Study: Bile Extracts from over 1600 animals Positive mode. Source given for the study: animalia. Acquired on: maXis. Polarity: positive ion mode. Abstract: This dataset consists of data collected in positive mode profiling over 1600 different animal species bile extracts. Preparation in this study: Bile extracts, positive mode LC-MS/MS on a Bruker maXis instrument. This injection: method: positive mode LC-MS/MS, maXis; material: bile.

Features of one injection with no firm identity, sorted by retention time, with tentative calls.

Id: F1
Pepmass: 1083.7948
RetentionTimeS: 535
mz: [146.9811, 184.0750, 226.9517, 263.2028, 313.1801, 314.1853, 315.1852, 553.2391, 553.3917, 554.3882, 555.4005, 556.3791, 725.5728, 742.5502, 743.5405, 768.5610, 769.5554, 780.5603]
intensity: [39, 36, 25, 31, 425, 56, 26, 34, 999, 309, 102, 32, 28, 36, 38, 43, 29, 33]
Ion formula probably C60H116NaO10S2+. This ion alone may not settle the call. Much of the strong signal is not assigned to this ion.

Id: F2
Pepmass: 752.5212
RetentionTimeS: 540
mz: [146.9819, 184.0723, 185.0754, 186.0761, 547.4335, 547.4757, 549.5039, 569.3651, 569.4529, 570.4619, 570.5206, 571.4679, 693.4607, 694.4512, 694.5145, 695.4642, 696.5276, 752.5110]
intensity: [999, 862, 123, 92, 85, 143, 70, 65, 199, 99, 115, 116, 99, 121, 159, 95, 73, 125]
Ion formula probably C42H75NO8P+. Estimated probability 0.50.
Annotated peaks: 696.5276: C40H75NO6P+ | 695.4642: C39H68O8P+ | 694.5145: C40H73NO6P+ | 547.4335: C34H59O5+ | 184.0723: C5H15NO4P+

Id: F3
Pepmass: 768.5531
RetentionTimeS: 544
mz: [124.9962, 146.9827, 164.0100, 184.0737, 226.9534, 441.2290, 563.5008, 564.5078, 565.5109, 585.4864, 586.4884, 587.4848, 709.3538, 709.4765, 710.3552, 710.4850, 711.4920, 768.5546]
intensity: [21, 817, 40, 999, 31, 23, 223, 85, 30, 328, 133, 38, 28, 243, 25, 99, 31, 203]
Ion formula probably C43H79NO8P+.
Annotated peaks: 768.5546: C43H79NO8P+ (precursor) | 709.4765: C40H70O8P+ | 585.4864: C38H65O4+ | 563.5008: C36H67O4+ | 164.0100: C4H7NO4P+ | 146.9827: C4H4O4P+

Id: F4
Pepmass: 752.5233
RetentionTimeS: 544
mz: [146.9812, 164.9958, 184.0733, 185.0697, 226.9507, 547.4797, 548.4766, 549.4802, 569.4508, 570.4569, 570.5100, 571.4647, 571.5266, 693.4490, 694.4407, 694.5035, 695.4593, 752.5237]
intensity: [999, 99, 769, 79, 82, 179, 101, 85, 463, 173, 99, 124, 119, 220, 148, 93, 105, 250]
Ion formula probably C42H75NO8P+. Estimated probability 0.50.
Annotated peaks: 752.5237: C42H75NO8P+ (precursor) | 695.4593: C39H68O8P+ | 694.4407: C38H65NO8P+ | 693.4490: C39H66O8P+ | 571.5266: C35H71O5+ | 570.5100: C34H68NO5+ | 548.4766: C31H67NO4P+ | 184.0733: C5H15NO4P+ | 164.9958: C4H6O5P+

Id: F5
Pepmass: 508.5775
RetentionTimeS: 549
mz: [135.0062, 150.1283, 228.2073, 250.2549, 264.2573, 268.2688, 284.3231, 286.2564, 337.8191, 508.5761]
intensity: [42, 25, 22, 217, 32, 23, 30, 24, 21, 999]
Ion formula probably C35H74N+. A better scan would help confirm this.

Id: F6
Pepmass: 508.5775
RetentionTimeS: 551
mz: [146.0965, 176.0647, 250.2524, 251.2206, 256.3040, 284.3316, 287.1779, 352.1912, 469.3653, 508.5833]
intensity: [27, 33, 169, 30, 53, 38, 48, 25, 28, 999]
Ion formula probably C35H74N+. A better scan would help confirm this.

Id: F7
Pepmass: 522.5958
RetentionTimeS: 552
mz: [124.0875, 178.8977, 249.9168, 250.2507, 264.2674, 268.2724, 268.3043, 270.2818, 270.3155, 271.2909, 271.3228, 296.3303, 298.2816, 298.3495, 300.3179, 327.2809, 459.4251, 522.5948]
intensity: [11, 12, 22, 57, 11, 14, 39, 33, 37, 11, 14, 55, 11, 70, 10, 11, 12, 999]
Ion formula C36H76N+; adduct and structure open.

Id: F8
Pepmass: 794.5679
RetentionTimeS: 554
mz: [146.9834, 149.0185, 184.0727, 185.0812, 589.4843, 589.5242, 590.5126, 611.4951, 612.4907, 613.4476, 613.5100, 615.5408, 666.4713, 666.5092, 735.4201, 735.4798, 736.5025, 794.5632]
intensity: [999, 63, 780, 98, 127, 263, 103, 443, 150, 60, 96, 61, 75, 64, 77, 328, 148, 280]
C45H81NO8P+; most likely C45H80NO8P as [M+H]+. No structure assigned. Class: Glycerophospholipids. Estimated probability 0.81.
Annotated peaks: 794.5632: C45H81NO8P+ (precursor) | 590.5126: C37H68NO4+ | 589.4843: C37H65O5+ | 185.0812: C9H13O4+ | 184.0727: C5H15NO4P+ | 146.9834: C4H4O4P+

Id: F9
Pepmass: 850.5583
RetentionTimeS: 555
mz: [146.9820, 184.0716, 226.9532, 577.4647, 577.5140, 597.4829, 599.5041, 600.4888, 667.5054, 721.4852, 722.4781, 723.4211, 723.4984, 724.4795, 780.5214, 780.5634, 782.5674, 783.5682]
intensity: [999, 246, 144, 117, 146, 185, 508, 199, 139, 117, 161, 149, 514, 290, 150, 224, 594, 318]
Ion formula probably C45H82NNaO10P+. This ion alone may not settle the call. Estimated probability 0.58.
Annotated peaks: 780.5214: C43H75NO9P+ | 723.4211: C37H65NaO10P+ | 146.9820: C2H5NaO4P+

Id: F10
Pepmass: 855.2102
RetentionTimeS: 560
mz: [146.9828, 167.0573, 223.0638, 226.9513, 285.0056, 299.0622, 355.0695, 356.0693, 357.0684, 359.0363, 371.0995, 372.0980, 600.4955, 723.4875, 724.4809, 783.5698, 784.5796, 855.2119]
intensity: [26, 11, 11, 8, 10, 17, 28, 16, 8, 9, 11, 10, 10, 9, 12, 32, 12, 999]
Ion formula probably C42H40NaO18+. A better scan would help confirm this.

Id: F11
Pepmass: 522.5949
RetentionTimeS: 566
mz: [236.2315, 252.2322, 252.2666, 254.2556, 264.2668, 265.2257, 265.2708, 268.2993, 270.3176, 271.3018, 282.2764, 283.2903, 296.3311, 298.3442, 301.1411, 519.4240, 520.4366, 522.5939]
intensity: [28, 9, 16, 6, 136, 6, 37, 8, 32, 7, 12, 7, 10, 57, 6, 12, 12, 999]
Ion formula probably C36H76N+.

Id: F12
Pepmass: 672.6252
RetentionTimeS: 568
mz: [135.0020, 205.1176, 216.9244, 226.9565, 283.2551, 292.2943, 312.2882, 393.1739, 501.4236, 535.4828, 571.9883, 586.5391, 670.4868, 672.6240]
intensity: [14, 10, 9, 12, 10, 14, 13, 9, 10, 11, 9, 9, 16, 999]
Ion formula probably C42H83NNaO3+. This ion alone may not settle the call.

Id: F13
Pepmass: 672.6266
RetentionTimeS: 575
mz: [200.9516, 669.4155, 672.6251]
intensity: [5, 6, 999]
Likely inorganic or metal-containing ion. A better scan would help confirm this. Estimated probability 0.78.

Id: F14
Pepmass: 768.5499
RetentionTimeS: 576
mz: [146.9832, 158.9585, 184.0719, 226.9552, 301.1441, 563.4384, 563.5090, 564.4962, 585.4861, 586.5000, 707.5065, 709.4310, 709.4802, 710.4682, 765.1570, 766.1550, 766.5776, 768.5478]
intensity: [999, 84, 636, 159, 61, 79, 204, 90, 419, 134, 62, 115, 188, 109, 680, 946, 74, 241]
Ion formula probably C43H79NO8P+.
Annotated peaks: 768.5478: C43H79NO8P+ (precursor) | 710.4682: C39H69NO8P+ | 709.4802: C40H70O8P+ | 707.5065: C41H72O7P+ | 585.4861: C38H65O4+ | 564.4962: C35H66NO4+ | 301.1441: C18H21O4+ | 184.0719: C5H15NO4P+ | 146.9832: C4H4O4P+

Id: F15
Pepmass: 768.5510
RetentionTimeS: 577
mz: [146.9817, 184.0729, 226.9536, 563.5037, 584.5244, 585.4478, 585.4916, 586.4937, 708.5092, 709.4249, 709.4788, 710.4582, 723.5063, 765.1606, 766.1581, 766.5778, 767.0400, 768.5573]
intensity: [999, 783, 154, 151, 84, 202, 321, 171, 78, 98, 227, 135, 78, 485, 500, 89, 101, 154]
Ion formula probably C43H79NO8P+.

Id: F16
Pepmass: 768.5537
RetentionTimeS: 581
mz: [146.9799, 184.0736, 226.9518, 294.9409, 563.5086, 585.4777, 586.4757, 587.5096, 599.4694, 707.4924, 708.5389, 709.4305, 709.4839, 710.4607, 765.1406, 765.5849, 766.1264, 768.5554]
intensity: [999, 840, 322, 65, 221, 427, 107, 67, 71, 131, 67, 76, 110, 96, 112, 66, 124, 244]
Ion formula probably C43H79NO8P+. Class: Glycerophospholipids. Estimated probability 0.76.
Annotated peaks: 768.5554: C43H79NO8P+ (precursor) | 709.4839: C40H70O8P+ | 184.0736: C5H15NO4P+

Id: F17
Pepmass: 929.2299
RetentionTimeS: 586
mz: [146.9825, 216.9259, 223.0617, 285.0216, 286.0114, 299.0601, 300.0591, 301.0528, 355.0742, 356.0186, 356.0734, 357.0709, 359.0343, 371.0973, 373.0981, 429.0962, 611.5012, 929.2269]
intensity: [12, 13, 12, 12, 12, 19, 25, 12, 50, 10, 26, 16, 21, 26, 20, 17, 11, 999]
Likely siloxane background ion. A better scan would help confirm this. Estimated probability 0.93.

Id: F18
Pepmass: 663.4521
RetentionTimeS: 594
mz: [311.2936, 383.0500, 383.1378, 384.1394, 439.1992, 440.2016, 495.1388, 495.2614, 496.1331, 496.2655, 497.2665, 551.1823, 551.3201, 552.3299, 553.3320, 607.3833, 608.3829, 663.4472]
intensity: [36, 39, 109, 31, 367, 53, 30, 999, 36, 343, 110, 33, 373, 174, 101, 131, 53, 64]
Likely Tris(2,4-di-tert-butylphenyl)phosphate, CC(C)(C)c1ccc(OP(=O)(Oc2ccc(C(C)(C)C)cc2C(C)(C)C)Oc2ccc(C(C)(C)C)cc2C(C)(C)C)c(C(C)(C)C)c1 (C42H63O4P, [M+H]+). Class: Organic phosphoric acids and derivatives. Estimated probability 0.83.
Possible structures for C42H63O4P [M+H]+ (probability): Tris(2,4-di-tert-butylphenyl)phosphate, CC(C)(C)c1ccc(OP(=O)(Oc2ccc(C(C)(C)C)cc2C(C)(C)C)Oc2ccc(C(C)(C)C)cc2C(C)(C)C)c(C(C)(C)C)c1, p=0.83 | other, p=0.17
Annotated peaks: 663.4472: C42H64O4P+ (precursor) | 495.2614: C30H40O4P+ | 439.1992: C26H32O4P+ | 383.1378: C22H24O4P+

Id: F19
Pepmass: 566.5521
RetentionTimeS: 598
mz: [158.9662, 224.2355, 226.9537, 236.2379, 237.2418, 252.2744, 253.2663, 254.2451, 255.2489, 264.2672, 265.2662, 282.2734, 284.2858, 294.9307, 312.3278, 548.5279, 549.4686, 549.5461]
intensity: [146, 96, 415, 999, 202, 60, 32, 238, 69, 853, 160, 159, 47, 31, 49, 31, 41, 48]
C36H72NO3+; most likely C36H71NO3 as [M+H]+. No structure assigned. Class: Sphingolipids. A better scan would help confirm this. Estimated probability 0.93.
Annotated peaks: 312.3278: C20H42NO+ | 264.2672: C18H34N+ | 254.2451: C16H32NO+ | 236.2379: C16H30N+ | 224.2355: C15H30N+

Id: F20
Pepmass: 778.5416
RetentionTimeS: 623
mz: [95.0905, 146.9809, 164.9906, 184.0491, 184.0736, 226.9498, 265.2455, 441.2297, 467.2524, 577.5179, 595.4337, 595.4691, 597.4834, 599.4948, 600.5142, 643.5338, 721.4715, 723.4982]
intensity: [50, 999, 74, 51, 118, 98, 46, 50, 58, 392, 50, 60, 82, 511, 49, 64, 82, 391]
Ion formula probably C44H77NO8P+. A better scan would help confirm this. Estimated probability 0.73.
Annotated peaks: 723.4982: C41H72O8P+ | 643.5338: C41H71O5+ | 577.5179: C37H69O4+ | 467.2524: C25H40O6P+ | 184.0736: C5H15NO4P+

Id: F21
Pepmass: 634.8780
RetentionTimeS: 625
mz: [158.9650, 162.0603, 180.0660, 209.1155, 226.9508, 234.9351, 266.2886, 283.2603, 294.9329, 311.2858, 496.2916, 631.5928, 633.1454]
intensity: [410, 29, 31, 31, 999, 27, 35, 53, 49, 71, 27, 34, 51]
Likely inorganic or metal-containing ion. Estimated probability 0.80.

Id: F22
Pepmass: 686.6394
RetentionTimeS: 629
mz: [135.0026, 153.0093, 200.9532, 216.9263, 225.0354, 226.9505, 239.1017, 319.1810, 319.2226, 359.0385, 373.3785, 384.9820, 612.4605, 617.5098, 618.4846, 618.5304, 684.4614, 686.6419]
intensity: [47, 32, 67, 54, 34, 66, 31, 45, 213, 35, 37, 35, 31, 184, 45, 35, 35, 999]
Ion formula probably C43H85NNaO3+. This ion alone may not settle the call.

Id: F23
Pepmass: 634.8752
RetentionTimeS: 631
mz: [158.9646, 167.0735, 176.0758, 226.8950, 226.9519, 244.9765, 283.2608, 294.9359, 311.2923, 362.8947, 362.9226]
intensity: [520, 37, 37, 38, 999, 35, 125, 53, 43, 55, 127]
Likely inorganic or metal-containing ion. Estimated probability 0.80.

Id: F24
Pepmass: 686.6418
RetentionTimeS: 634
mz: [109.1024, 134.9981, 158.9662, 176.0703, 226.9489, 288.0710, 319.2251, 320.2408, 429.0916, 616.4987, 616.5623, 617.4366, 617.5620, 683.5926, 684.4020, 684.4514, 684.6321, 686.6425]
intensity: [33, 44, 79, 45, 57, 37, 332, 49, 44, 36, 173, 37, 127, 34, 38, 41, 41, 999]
Fragments with one fitting formula: 109.1024 C8H13+. Candidate ion formulas, none certain: C45H84NO3+ 0.24.

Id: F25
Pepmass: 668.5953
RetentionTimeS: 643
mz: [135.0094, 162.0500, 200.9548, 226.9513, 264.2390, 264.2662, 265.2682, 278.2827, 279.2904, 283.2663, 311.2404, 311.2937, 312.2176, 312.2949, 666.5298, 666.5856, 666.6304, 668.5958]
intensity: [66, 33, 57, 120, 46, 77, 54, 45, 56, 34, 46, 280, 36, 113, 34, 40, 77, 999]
Ion formula probably C44H78NO3+. A better scan would help confirm this.
